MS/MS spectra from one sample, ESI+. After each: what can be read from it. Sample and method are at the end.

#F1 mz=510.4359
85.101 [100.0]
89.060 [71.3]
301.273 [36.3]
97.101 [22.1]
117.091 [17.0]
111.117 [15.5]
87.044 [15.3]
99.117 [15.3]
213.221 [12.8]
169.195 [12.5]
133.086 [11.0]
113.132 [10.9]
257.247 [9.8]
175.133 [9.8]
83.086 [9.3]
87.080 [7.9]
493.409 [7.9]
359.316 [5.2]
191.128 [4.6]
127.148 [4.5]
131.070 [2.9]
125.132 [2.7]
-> [M+NH4]+ of C27H56O7; a weak lead is CCCCCCCCCCCCCCCOCCOCCOCCOCCOCCOCCO or something close to it. Likely class: Organooxygen compounds. Estimated probability 0.52. Retention 7.4 min.
Peaks:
- 83.086 C6H11+
- 85.101 C6H13+
- 87.044 C4H7O2+
- 87.080 C5H11O+
- 97.101 C7H13+
- 99.117 C7H15+
- 111.117 C8H15+
- 113.132 C8H17+
- 117.091 C6H13O2+
- 127.148 C9H19+
- 169.195 C12H25+
- 175.133 C9H19O3+
- 191.128 C9H19O4+
- 213.221 C14H29O+
- 257.247 C16H33O2+
- 493.409 C27H57O7+ (loss of NH3)

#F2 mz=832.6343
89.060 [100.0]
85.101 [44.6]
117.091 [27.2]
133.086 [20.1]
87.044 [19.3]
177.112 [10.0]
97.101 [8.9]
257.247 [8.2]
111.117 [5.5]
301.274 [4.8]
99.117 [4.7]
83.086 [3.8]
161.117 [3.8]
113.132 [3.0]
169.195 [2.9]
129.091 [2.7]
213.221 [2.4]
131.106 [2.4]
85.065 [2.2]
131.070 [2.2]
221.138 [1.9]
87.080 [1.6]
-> [M+NH4]+ of C42H86O14; a weak lead is CCCCCCCCCCCCCCCCOCCOCCOCCOCCOCCOCCOCCOCCOCCOCCOCCOCCOCCO or something close to it. Likely class: Organooxygen compounds. Estimated probability 0.52. Retention 7.3 min.
Peaks:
- 85.101 C6H13+
- 87.044 C4H7O2+
- 89.060 C4H9O2+
- 97.101 C7H13+
- 99.117 C7H15+
- 111.117 C8H15+
- 117.091 C6H13O2+
- 133.086 C6H13O3+
- 177.112 C8H17O4+
- 257.247 C16H33O2+
- 301.274 C18H37O3+

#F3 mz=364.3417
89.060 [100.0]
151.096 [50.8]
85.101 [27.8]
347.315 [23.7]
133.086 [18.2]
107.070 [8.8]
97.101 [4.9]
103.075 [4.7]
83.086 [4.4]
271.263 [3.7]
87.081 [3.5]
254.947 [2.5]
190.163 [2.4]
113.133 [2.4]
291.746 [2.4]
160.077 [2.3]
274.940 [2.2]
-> [M+NH4]+ of C20H42O4; a weak lead is 2-[2-(2-tetradecoxyethoxy)ethoxy]ethanol, CCCCCCCCCCCCCCOCCOCCOCCO or something close to it. Likely class: Organooxygen compounds. Estimated probability 0.61. Retention 7.3 min.
Chance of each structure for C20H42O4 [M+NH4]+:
- 61% 2-[2-(2-tetradecoxyethoxy)ethoxy]ethanol, CCCCCCCCCCCCCCOCCOCCOCCO
- 39% something else
Peaks:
- 83.086 C6H11+
- 85.101 C6H13+
- 97.101 C7H13+
- 103.075 C5H11O2+
- 107.070 C4H11O3+
- 151.096 C6H15O4+
- 347.315 C20H43O4+ (loss of NH3)

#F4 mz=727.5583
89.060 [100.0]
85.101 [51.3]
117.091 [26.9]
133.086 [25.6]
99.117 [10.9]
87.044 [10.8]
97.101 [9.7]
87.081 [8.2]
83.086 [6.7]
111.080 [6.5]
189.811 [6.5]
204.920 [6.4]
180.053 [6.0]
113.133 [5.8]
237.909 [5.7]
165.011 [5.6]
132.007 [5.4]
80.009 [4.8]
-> C38H79O12+; most likely C38H78O12 as [M+H]+. No structure assigned. Likely class: Organooxygen compounds. Estimated probability 0.90. Retention 7.5 min.
Chance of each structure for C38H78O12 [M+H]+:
- 6% CCCCCCCCCCCCOCCOCCOCCOCCOCCOCCOCCOCCOCCOCCOCCOCCCC
- 4% CCCCCCCCCCCCOCCOCCOCCOCC(C)OCC(C)OCC(C)OCC(C)OCCOCCOCCOCCO (in silico)
- 3% CCCCCCCCCCCCOCCOCC(C)OCC(C)OCC(C)OCC(C)OCCOCCOCCOCCOCCOCCO (in silico)
- 3% CCCCCCCCCCCCOCCOCCOCC(C)OCC(C)OCC(C)OCC(C)OCCOCCOCCOCCOCCO (in silico)
- 84% something else
Peaks:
- 83.086 C6H11+
- 85.101 C6H13+
- 87.044 C4H7O2+
- 87.081 C5H11O+
- 89.060 C4H9O2+
- 97.101 C7H13+
- 99.117 C7H15+
- 111.080 C7H11O+
- 113.133 C8H17+
- 117.091 C6H13O2+
- 133.086 C6H13O3+

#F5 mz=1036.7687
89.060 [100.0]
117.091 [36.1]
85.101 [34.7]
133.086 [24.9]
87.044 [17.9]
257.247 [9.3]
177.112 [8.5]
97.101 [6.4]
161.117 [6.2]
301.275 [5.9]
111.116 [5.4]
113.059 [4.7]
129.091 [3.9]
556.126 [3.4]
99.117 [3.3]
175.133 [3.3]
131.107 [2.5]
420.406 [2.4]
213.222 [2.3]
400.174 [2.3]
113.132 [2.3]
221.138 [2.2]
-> C52H110NO18+; most likely C52H106O18 as [M+NH4]+. No structure assigned. Estimated probability 0.81. Retention 7.6 min.
Chance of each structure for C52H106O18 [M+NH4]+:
- 48% CCCCCCCCCCCCCCCCCCOCCOCCOCCOCCOCCOCCOCCOCCOCCOCCOCCOCCOCCOCCOCCOCCOCCO
- 52% something else
Peaks:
- 85.101 C6H13+
- 87.044 C4H7O2+
- 89.060 C4H9O2+
- 97.101 C7H13+
- 111.116 C8H15+
- 113.059 C6H9O2+
- 117.091 C6H13O2+
- 133.086 C6H13O3+
- 161.117 C8H17O3+
- 177.112 C8H17O4+
- 257.247 C16H33O2+

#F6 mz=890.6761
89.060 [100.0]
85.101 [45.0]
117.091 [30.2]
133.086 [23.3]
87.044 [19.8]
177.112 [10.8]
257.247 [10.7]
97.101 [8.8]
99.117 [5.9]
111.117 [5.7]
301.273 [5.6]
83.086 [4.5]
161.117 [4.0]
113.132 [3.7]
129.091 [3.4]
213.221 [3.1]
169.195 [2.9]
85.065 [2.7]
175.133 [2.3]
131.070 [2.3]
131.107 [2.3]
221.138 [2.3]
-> [M+NH4]+ of C45H92O15; a weak lead is CCCCCCCCCCCCCCCCCOCCOCCOCCOCCOCCOCCOCCOCCOCCOCCOCCOCCOCCOCCO or something close to it. Likely class: Organooxygen compounds. Estimated probability 0.52. Retention 7.5 min.
Peaks:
- 83.086 C6H11+
- 85.101 C6H13+
- 87.044 C4H7O2+
- 89.060 C4H9O2+
- 97.101 C7H13+
- 99.117 C7H15+
- 111.117 C8H15+
- 117.091 C6H13O2+
- 133.086 C6H13O3+
- 161.117 C8H17O3+
- 177.112 C8H17O4+
- 257.247 C16H33O2+
- 301.273 C18H37O3+

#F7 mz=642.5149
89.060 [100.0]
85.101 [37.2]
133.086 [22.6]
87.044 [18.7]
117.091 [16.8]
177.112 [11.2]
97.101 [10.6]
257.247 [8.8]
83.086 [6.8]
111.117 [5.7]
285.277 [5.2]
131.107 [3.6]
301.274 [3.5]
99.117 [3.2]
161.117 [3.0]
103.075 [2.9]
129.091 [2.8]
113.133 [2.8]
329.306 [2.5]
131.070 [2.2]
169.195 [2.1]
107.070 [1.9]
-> C33H72NO10+; most likely C33H68O10 as [M+NH4]+. No structure assigned. Likely class: Organooxygen compounds. Estimated probability 0.99. Retention 7.4 min.
Chance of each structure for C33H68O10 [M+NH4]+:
- 17% CCCCCCCCCCCCOCCOCCOCCOCCOCCOCCOCCOCCOCCOC(C)C
- 83% something else
Peaks:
- 83.086 C6H11+
- 85.101 C6H13+
- 87.044 C4H7O2+
- 89.060 C4H9O2+
- 97.101 C7H13+
- 111.117 C8H15+
- 117.091 C6H13O2+
- 133.086 C6H13O3+
- 177.112 C8H17O4+
- 257.247 C16H33O2+

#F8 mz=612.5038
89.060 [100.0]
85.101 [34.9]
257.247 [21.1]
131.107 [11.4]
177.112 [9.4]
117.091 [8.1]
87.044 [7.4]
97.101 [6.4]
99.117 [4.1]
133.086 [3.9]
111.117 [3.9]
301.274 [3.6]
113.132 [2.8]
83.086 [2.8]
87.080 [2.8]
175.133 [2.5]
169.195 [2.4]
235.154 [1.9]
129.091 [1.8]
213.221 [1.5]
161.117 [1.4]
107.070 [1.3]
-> [M+NH4]+ of C32H66O9; a weak lead is CCCCCCCCCCCCCCCCOCCOCCOCCOCCOCCOCCOCCOCCO or something close to it. Likely class: Organooxygen compounds. Estimated probability 0.52. Retention 7.5 min.
Peaks:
- 85.101 C6H13+
- 87.044 C4H7O2+
- 97.101 C7H13+
- 99.117 C7H15+
- 117.091 C6H13O2+
- 131.107 C7H15O2+
- 257.247 C16H33O2+

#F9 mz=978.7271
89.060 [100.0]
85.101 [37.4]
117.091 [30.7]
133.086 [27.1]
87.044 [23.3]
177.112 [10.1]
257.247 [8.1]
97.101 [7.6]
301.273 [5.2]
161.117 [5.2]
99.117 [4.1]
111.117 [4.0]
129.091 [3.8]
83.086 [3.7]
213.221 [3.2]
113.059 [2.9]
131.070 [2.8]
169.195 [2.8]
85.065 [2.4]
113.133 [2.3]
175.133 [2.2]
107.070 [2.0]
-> C49H104NO17+; most likely C49H100O17 as [M+NH4]+. No structure assigned. Estimated probability 0.82. Retention 7.4 min.
Peaks:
- 85.101 C6H13+
- 87.044 C4H7O2+
- 89.060 C4H9O2+
- 97.101 C7H13+
- 99.117 C7H15+
- 111.117 C8H15+
- 117.091 C6H13O2+
- 133.086 C6H13O3+
- 161.117 C8H17O3+
- 177.112 C8H17O4+
- 257.247 C16H33O2+
- 301.273 C18H37O3+

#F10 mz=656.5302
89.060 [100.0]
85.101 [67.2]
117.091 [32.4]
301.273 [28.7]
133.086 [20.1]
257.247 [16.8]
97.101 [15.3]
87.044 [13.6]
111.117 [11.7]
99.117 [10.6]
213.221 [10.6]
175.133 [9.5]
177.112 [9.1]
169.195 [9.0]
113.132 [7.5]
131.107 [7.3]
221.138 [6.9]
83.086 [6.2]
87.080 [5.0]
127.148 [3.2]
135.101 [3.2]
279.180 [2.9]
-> [M+NH4]+ of C34H70O10; a weak lead is CCCCCCCCCCCCCCCCOCCOCCOCCOCCOCCOCCOCCOCCOCCO or something close to it. Likely class: Organooxygen compounds. Estimated probability 0.52. Retention 7.5 min.
Peaks:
- 83.086 C6H11+
- 85.101 C6H13+
- 87.044 C4H7O2+
- 87.080 C5H11O+
- 97.101 C7H13+
- 99.117 C7H15+
- 111.117 C8H15+
- 113.132 C8H17+
- 117.091 C6H13O2+
- 131.107 C7H15O2+
- 169.195 C12H25+
- 175.133 C9H19O3+
- 213.221 C14H29O+
- 257.247 C16H33O2+
- 301.273 C18H37O3+

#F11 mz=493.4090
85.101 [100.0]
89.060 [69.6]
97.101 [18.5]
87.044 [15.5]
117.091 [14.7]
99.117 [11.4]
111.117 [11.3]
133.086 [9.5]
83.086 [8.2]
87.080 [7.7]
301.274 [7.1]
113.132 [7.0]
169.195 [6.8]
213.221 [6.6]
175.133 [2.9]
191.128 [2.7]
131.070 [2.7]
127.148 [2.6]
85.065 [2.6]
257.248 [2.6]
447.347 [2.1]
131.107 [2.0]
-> [M+H]+ of C27H56O7; a weak lead is CCCCCCCCCCCCCCCOCCOCCOCCOCCOCCOCCO or something close to it. Likely class: Organooxygen compounds. Estimated probability 0.51. Retention 7.4 min.
Peaks:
- 83.086 C6H11+
- 85.101 C6H13+
- 87.044 C4H7O2+
- 87.080 C5H11O+
- 97.101 C7H13+
- 99.117 C7H15+
- 111.117 C8H15+
- 113.132 C8H17+
- 117.091 C6H13O2+
- 169.195 C12H25+
- 213.221 C14H29O+
- 301.274 C18H37O3+

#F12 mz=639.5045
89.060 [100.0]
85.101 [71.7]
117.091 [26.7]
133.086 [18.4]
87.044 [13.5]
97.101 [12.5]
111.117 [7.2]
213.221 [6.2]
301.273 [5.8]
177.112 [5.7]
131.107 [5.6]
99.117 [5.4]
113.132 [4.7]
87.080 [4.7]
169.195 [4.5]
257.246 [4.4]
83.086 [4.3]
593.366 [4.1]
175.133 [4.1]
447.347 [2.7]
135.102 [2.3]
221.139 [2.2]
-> [M+H]+ of C34H70O10; a weak lead is CCCCCCCCCCCCCCCCOCCOCCOCCOCCOCCOCCOCCOCCOCCO or something close to it. Likely class: Organooxygen compounds. Estimated probability 0.51. Retention 7.5 min.
Peaks:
- 83.086 C6H11+
- 85.101 C6H13+
- 87.044 C4H7O2+
- 87.080 C5H11O+
- 97.101 C7H13+
- 99.117 C7H15+
- 111.117 C8H15+
- 113.132 C8H17+
- 117.091 C6H13O2+
- 131.107 C7H15O2+
- 169.195 C12H25+
- 175.133 C9H19O3+
- 213.221 C14H29O+
- 257.246 C16H33O2+
- 301.273 C18H37O3+

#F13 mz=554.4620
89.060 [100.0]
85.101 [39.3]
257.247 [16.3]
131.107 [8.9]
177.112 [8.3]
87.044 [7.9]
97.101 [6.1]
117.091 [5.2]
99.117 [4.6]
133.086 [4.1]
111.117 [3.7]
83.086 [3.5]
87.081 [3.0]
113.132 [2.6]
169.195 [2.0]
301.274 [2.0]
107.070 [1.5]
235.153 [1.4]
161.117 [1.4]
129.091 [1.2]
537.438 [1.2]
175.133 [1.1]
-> C29H64NO8+; most likely C29H60O8 as [M+NH4]+. No structure assigned. Likely class: Organooxygen compounds. Estimated probability 0.99. Retention 7.4 min.
Chance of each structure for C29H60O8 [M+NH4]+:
- 30% CCCCCCCCCCCCOCCOCCOCCOCCOCCOCCOCCOC(C)C
- 6% CCCCCCCCCCCCOCCOCCOCCOCCOCCOCCOCCOCCC (in silico)
- 64% something else
Peaks:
- 85.101 C6H13+
- 87.044 C4H7O2+
- 97.101 C7H13+
- 99.117 C7H15+
- 117.091 C6H13O2+
- 131.107 C7H15O2+
- 257.247 C16H33O2+

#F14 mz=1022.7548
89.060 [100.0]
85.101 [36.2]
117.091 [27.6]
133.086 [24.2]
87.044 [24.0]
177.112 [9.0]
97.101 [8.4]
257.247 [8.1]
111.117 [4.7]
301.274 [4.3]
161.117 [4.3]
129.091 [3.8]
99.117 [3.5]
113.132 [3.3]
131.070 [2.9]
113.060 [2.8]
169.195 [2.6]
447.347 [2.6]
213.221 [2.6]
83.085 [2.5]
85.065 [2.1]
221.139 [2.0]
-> C51H108NO18+; most likely C51H104O18 as [M+NH4]+. No structure assigned. Estimated probability 0.76. Retention 7.4 min.
Peaks:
- 85.101 C6H13+
- 87.044 C4H7O2+
- 89.060 C4H9O2+
- 97.101 C7H13+
- 111.117 C8H15+
- 117.091 C6H13O2+
- 133.086 C6H13O3+
- 161.117 C8H17O3+
- 177.112 C8H17O4+
- 257.247 C16H33O2+
- 301.274 C18H37O3+

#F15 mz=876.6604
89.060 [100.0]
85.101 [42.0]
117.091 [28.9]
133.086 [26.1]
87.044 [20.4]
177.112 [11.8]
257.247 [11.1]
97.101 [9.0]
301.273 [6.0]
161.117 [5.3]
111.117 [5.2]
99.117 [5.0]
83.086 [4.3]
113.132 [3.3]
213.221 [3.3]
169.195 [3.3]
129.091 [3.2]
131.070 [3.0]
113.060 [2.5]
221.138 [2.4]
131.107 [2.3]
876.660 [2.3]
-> [M+NH4]+ of C44H90O15; a weak lead is CCCCCCCCCCCCCCCCOCCOCCOCCOCCOCCOCCOCCOCCOCCOCCOCCOCCOCCOCCO or something close to it. Likely class: Organooxygen compounds. Estimated probability 0.52. Retention 7.3 min.
Chance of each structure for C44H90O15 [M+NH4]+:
- 43% CCCCCCCCCCCCCCCCOCCOCCOCCOCCOCCOCCOCCOCCOCCOCCOCCOCCOCCOCCO
- 57% something else
Peaks:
- 83.086 C6H11+
- 85.101 C6H13+
- 87.044 C4H7O2+
- 89.060 C4H9O2+
- 97.101 C7H13+
- 99.117 C7H15+
- 111.117 C8H15+
- 117.091 C6H13O2+
- 133.086 C6H13O3+
- 161.117 C8H17O3+
- 177.112 C8H17O4+
- 257.247 C16H33O2+
- 301.273 C18H37O3+
- 876.660 precursor

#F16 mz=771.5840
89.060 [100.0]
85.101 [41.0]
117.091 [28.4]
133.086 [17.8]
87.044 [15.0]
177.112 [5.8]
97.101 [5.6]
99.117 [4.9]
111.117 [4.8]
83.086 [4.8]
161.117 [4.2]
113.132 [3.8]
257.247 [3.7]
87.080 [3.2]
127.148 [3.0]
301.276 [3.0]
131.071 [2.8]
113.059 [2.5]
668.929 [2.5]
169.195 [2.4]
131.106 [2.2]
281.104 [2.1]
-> Best ion formula, uncertain: C40H83O13+. Estimated probability 0.69. Retention 7.4 min.
Peaks:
- 83.086 C6H11+
- 85.101 C6H13+
- 87.044 C4H7O2+
- 89.060 C4H9O2+
- 97.101 C7H13+
- 99.117 C7H15+
- 111.117 C8H15+
- 117.091 C6H13O2+
- 133.086 C6H13O3+
- 161.117 C8H17O3+
- 177.112 C8H17O4+

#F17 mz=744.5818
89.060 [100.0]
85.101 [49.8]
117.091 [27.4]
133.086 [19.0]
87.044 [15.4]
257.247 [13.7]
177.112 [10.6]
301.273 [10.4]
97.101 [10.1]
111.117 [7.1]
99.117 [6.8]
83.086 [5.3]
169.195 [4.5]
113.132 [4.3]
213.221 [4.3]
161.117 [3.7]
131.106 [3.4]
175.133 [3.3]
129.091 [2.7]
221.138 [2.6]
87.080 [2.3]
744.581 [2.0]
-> [M+NH4]+ of C38H78O12; a weak lead is CCCCCCCCCCCCCCCCOCCOCCOCCOCCOCCOCCOCCOCCOCCOCCOCCO or something close to it. Likely class: Organooxygen compounds. Estimated probability 0.52. Retention 7.4 min.
Peaks:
- 83.086 C6H11+
- 85.101 C6H13+
- 87.044 C4H7O2+
- 89.060 C4H9O2+
- 97.101 C7H13+
- 99.117 C7H15+
- 111.117 C8H15+
- 113.132 C8H17+
- 117.091 C6H13O2+
- 133.086 C6H13O3+
- 169.195 C12H25+
- 177.112 C8H17O4+
- 213.221 C14H29O+
- 257.247 C16H33O2+
- 301.273 C18H37O3+
- 744.581 precursor

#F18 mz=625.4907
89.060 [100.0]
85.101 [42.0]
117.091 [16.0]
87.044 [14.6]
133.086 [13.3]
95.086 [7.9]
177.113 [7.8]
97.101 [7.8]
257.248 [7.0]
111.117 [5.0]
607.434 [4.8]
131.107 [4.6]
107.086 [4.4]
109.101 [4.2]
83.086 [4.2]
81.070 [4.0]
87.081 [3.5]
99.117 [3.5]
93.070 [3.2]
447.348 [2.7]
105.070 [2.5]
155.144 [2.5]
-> Best ion formula, uncertain: C33H69O10+. This ion alone may not settle the call. Estimated probability 0.53. Retention 7.3 min.
Peaks:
- 81.070 C6H9+
- 83.086 C6H11+
- 85.101 C6H13+
- 87.044 C4H7O2+
- 89.060 C4H9O2+
- 95.086 C7H11+
- 97.101 C7H13+
- 107.086 C8H11+
- 109.101 C8H13+
- 111.117 C8H15+
- 117.091 C6H13O2+
- 131.107 C7H15O2+
- 133.086 C6H13O3+
- 177.113 C8H17O4+
- 257.248 C16H33O2+

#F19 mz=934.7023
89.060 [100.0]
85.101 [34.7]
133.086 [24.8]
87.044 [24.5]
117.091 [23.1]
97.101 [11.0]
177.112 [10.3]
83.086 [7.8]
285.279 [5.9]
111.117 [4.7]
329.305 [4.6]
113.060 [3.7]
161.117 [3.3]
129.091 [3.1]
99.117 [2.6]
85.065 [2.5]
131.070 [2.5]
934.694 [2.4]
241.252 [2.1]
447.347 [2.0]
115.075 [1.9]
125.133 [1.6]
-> C47H100NO16+; most likely C47H96O16 as [M+NH4]+. No structure assigned. Estimated probability 0.81. Retention 7.6 min.
Peaks:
- 83.086 C6H11+
- 85.101 C6H13+
- 87.044 C4H7O2+
- 89.060 C4H9O2+
- 97.101 C7H13+
- 111.117 C8H15+
- 117.091 C6H13O2+
- 133.086 C6H13O3+
- 177.112 C8H17O4+
- 285.279 C18H37O2+
- 329.305 C20H41O3+
- 934.694 precursor

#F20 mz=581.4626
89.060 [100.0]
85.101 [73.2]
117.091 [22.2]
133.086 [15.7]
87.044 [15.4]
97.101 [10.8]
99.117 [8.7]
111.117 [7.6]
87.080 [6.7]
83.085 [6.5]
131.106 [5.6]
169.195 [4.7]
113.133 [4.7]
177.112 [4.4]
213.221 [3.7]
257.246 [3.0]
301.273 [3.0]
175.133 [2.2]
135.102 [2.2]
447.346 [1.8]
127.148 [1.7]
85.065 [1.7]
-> Best ion formula, uncertain: C31H65O9+. Likely class: Organooxygen compounds. Estimated probability 0.77. Retention 7.3 min.
Peaks:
- 83.085 C6H11+
- 85.101 C6H13+
- 87.044 C4H7O2+
- 87.080 C5H11O+
- 97.101 C7H13+
- 99.117 C7H15+
- 111.117 C8H15+
- 113.133 C8H17+
- 117.091 C6H13O2+
- 131.106 C7H15O2+
- 169.195 C12H25+

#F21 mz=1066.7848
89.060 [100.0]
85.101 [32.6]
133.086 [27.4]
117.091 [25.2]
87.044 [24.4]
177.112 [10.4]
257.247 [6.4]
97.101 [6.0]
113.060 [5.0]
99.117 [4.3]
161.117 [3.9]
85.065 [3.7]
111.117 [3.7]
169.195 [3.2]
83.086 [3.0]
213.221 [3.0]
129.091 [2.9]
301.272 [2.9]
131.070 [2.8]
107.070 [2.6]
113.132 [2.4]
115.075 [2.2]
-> Best ion formula, uncertain: C53H112NO19+. Estimated probability 0.59. Retention 7.3 min.
Peaks:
- 85.101 C6H13+
- 87.044 C4H7O2+
- 89.060 C4H9O2+
- 97.101 C7H13+
- 99.117 C7H15+
- 113.060 C6H9O2+
- 117.091 C6H13O2+
- 133.086 C6H13O3+
- 177.112 C8H17O4+
- 257.247 C16H33O2+

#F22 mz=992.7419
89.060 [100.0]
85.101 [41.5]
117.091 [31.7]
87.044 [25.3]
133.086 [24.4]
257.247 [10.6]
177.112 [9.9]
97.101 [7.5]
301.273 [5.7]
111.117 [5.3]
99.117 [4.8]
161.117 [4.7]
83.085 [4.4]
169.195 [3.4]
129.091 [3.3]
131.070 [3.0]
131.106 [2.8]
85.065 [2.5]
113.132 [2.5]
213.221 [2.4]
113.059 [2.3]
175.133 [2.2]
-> [M+NH4]+ of C50H102O17; a weak lead is CCCCCCCCCCCCCCCCCCOCCOCCOCCOCCOCCOCCOCCOCCOCCOCCOCCOCCOCCOCCOCCOCCO or something close to it. Estimated probability 0.51. Retention 7.7 min.
Chance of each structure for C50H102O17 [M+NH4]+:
- 51% CCCCCCCCCCCCCCCCCCOCCOCCOCCOCCOCCOCCOCCOCCOCCOCCOCCOCCOCCOCCOCCOCCO
- 4% CC(C)CCCCCCCCCCCCCCCOCCOCCOCCOCCOCCOCCOCCOCCOCCOCCOCCOCCOCCOCCOCCOCCO
- 45% something else
Peaks:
- 83.085 C6H11+
- 85.101 C6H13+
- 87.044 C4H7O2+
- 89.060 C4H9O2+
- 97.101 C7H13+
- 99.117 C7H15+
- 111.117 C8H15+
- 117.091 C6H13O2+
- 133.086 C6H13O3+
- 161.117 C8H17O3+
- 177.112 C8H17O4+
- 257.247 C16H33O2+
- 301.273 C18H37O3+

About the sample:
Organism listed for the study: Homo sapiens
Acquired on: Q Exactive
Preparation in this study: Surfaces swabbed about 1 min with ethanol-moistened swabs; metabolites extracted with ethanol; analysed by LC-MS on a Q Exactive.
Setting: house
Material: surface swab
Extract: ethanol
Title: Homechem LCMS data
